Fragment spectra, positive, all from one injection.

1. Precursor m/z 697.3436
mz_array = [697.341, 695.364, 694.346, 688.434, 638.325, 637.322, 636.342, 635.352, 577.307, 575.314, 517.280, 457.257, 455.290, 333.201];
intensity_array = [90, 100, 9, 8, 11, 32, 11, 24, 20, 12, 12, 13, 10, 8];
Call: Tentative composition C33H54NaO14+. This scan alone may not settle the call. Retention time: 6.1 min.

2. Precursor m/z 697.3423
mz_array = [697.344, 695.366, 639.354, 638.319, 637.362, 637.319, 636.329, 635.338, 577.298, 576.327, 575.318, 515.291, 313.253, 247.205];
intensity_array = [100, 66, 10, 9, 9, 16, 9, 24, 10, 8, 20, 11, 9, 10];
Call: Tentative composition C33H54NaO14+. This scan alone may not settle the call. Retention time: 6.1 min.

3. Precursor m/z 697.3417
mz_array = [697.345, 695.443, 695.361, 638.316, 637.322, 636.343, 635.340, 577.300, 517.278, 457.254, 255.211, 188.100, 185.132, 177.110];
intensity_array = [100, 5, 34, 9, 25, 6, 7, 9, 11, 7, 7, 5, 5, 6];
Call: Neutral losses: C2H4O2 to 637.322, C6H12O6 to 517.278. Retention time: 6.1 min.

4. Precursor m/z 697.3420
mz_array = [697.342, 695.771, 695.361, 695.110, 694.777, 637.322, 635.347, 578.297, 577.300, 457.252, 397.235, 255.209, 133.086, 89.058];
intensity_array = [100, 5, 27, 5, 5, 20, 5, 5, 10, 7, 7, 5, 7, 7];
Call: Tentative composition C33H54NaO14+. This scan alone may not settle the call. Retention time: 6.1 min.

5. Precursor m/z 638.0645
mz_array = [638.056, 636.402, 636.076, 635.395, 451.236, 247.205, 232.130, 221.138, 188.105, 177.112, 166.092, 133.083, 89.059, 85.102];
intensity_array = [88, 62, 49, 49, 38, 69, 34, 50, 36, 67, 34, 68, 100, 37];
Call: Fragments with one fitting formula: 89.059 C4H9O2+, 85.102 C6H13+. Commonly read as 89.059 (polyethylene glycol unit), though other structures fit. Retention time: 6.1 min.

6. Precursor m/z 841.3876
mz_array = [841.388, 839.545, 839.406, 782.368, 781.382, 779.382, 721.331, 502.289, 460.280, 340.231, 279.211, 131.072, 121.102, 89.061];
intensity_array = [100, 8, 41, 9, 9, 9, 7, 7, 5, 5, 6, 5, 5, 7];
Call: Fragments with one fitting formula: 121.102 C9H13+. Retention time: 6.1 min.

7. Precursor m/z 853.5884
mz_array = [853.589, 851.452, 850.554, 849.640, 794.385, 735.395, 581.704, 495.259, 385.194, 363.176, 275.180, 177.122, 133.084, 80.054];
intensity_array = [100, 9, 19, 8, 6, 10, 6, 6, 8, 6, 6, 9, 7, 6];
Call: Tentative composition C42H86NaO15+. Another ion of the same compound would help confirm this. Retention time: 6.1 min.

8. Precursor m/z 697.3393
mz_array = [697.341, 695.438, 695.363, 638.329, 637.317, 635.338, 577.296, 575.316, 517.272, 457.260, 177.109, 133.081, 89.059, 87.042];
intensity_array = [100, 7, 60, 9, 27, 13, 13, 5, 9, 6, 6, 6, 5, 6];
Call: Tentative composition C33H54NaO14+. This scan alone may not settle the call. Retention time: 6.1 min.

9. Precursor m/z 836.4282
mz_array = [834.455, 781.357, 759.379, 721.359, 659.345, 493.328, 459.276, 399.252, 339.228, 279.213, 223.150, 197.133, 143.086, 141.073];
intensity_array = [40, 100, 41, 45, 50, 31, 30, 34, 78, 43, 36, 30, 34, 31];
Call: Tentative composition C39H66NO18+. This scan alone may not settle the call. Retention time: 6.1 min.

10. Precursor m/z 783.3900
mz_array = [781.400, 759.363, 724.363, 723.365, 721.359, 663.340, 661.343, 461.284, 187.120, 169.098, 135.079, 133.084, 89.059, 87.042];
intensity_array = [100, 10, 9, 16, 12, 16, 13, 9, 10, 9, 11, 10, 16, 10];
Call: Neutral losses: C2H4O2 to 723.365. Fragments with one fitting formula: 89.059 C4H9O2+. Commonly read as 89.059 (polyethylene glycol unit), though other structures fit. Retention time: 6.1 min.

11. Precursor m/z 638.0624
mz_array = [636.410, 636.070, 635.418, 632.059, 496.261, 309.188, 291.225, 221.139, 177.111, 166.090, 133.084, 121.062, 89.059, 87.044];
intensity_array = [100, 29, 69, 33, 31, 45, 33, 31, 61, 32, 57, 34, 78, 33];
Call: Fragments with one fitting formula: 89.059 C4H9O2+, 87.044 C4H7O2+. Commonly read as 89.059 (polyethylene glycol unit), though other structures fit. Retention time: 6.1 min.

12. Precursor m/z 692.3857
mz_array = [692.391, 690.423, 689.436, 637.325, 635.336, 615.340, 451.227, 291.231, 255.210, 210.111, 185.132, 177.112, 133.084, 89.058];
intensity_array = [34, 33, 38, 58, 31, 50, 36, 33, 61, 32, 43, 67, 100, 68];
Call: Tentative composition C33H58NO14+. This scan alone may not settle the call. Retention time: 6.1 min.

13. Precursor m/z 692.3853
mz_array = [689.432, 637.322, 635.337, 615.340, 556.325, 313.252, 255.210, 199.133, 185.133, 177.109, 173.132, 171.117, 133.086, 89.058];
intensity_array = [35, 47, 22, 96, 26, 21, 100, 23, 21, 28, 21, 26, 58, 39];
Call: Tentative composition C33H58NO14+. This scan alone may not settle the call. Retention time: 6.1 min.

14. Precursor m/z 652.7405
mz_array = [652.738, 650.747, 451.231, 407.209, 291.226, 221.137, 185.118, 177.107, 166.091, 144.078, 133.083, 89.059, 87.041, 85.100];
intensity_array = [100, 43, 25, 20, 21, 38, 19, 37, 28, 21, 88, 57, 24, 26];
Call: Fragments with one fitting formula: 89.059 C4H9O2+, 85.100 C6H13+. Commonly read as 89.059 (polyethylene glycol unit), though other structures fit. Retention time: 6.1 min.

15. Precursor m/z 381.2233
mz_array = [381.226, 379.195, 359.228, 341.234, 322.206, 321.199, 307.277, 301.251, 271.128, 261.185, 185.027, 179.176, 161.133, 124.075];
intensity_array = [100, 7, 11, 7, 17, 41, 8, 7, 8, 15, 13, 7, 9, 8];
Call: Tentative composition C19H34NaO6+. This scan alone may not settle the call. Retention time: 6.1 min.

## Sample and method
Species: Homo sapiens
Acquired on: maXis impact HD
Sample: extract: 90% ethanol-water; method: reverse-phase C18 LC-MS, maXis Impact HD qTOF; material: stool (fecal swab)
Project: American Gut Phase 1 - Metabolomics
